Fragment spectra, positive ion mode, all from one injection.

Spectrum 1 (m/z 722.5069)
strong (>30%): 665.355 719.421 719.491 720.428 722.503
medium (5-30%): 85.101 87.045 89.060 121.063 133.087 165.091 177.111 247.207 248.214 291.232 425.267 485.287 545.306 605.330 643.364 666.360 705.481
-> Mass differences fit NH3 to 705.481. Ion formula C37H72NO12+; adduct and structure open. A better scan would help confirm this. It comes off at 6.4 min.

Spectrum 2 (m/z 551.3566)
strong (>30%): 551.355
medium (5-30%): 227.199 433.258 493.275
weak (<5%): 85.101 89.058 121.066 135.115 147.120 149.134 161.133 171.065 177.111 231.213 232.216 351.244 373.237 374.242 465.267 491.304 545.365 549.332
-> Best ion formula, uncertain: C29H52NaO8+. Another ion of the same compound would help confirm this. It comes off at 6.4 min.

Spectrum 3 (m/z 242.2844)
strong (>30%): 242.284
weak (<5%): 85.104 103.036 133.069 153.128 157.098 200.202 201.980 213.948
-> Best ion formula, uncertain: C16H36N+. It comes off at 6.5 min.

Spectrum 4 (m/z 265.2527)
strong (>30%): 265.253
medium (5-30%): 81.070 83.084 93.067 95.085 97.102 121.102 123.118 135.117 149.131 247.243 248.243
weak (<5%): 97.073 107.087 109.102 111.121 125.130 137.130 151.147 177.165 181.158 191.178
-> Ion formula C18H33O+; adduct and structure open. A better scan would help confirm this. It comes off at 6.5 min.

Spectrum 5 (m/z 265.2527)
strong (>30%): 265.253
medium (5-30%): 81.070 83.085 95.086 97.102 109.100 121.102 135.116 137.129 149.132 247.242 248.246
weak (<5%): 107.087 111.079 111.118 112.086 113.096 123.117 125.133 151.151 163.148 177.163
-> Mass differences fit H2O to 247.242. Ion formula C18H33O+; adduct and structure open. Class: Fatty Acyls. Confidence 1.00. It comes off at 6.5 min.

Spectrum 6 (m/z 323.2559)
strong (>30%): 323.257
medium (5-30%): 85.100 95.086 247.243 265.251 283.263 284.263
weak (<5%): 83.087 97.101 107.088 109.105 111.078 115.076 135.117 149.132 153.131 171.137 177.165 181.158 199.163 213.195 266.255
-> Best ion formula, uncertain: C18H36NaO3+. Confidence 0.85. It comes off at 6.5 min.

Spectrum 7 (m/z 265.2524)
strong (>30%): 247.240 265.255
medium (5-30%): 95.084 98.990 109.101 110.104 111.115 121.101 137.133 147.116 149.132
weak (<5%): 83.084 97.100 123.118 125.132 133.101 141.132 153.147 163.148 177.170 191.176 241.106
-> Small ions: 149.132 C11H17+, 121.101 C9H13+, 109.101 C8H13+. No confident formula. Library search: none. It comes off at 6.5 min.

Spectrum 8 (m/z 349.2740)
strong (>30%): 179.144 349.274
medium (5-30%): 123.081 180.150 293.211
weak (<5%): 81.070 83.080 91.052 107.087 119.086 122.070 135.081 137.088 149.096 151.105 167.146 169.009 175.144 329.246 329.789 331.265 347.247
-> Mass differences fit C4H8 to 293.211. Ion formula C22H37O3+; adduct and structure open. A better scan would help confirm this. It comes off at 6.5 min.

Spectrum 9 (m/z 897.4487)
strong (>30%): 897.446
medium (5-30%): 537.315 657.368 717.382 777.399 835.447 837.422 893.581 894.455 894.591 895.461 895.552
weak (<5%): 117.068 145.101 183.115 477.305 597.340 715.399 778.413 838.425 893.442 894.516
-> Mass differences fit C6H12O6 to 717.382. Best ion formula, uncertain: C43H70NaO18+. A better scan would help confirm this. Confidence 0.71. It comes off at 6.5 min.

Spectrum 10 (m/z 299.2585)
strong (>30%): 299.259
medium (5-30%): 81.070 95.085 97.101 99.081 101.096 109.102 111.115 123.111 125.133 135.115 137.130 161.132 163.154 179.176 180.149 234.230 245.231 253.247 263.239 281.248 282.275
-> Mass differences fit H2O to 281.248. Ion formula C18H35O3+; adduct and structure open. A better scan would help confirm this. It comes off at 6.6 min.

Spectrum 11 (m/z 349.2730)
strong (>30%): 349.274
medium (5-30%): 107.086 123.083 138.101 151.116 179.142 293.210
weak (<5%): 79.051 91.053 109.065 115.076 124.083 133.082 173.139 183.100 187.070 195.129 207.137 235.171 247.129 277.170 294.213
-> Mass differences fit C4H8 to 293.210. Best ion formula, uncertain: C22H37O3+. It comes off at 6.6 min.

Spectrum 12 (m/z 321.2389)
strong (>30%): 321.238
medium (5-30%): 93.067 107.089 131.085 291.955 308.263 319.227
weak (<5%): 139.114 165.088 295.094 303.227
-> Mass differences fit H2O to 303.227. Best ion formula, uncertain: C18H34NaO3+. A better scan would help confirm this. It comes off at 6.6 min.

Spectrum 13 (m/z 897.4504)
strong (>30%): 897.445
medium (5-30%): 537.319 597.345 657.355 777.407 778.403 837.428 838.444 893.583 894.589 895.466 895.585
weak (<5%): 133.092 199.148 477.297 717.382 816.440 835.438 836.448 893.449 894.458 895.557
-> Mass differences fit C2H4O2 to 837.428. Best ion formula, uncertain: C43H70NaO18+. A better scan would help confirm this. It comes off at 6.6 min.

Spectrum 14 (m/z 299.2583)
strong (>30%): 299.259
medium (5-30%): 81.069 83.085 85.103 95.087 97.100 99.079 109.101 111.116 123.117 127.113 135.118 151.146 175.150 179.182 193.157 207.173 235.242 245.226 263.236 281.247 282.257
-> Mass differences fit H2O to 281.247, 2 H2O to 263.236, 3 H2O to 245.226, CH2O2 + H2O to 235.242. Ion formula C18H35O3+; adduct and structure open. Confidence 1.00. It comes off at 6.6 min.

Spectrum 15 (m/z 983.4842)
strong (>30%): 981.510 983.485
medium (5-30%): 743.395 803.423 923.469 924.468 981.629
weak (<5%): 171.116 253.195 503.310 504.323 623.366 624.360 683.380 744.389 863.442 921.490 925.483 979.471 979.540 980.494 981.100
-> Mass differences fit C6H12O6 to 803.423. Best ion formula, uncertain: C47H76NaO20+. A better scan would help confirm this. It comes off at 6.6 min.

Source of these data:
Organism: Homo sapiens
Acquired on: maXis
Study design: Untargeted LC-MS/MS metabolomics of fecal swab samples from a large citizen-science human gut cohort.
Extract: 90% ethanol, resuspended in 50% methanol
Clinical group: healthy
Material: feces
Title: AmericanGut3K dataset
Accession: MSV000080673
